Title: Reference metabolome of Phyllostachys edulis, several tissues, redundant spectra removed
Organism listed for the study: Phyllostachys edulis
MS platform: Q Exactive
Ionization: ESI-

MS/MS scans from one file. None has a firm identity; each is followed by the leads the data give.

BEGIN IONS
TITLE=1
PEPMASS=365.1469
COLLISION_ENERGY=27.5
188.0831 100 C10H10N3O- loss of C6H11NO5
145.0774 97 C9H9N2-
322.1410 61 C15H20N3O5- loss of HNCO
59.0139 52 C2H3O2-
214.0988 35 C12H12N3O- loss of C4H9NO5
256.1095 23 C14H14N3O2- loss of C2H7NO4
71.0139 14 C3H3O2-
101.0244 12 C4H5O3-
89.0244 9 C3H5O3-
304.1010 8
END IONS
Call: Ion formula probably C16H21N4O6-.

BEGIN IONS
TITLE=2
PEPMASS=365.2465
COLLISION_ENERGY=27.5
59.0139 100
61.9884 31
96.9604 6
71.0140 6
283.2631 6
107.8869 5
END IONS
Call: Small ions: 71.0140 C3H3O2-, 59.0139 C2H3O2-.

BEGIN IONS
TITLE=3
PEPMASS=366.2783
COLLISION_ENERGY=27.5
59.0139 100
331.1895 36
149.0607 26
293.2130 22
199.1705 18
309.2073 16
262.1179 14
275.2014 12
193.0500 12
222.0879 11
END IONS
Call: Small ions: 59.0139 C2H3O2-.
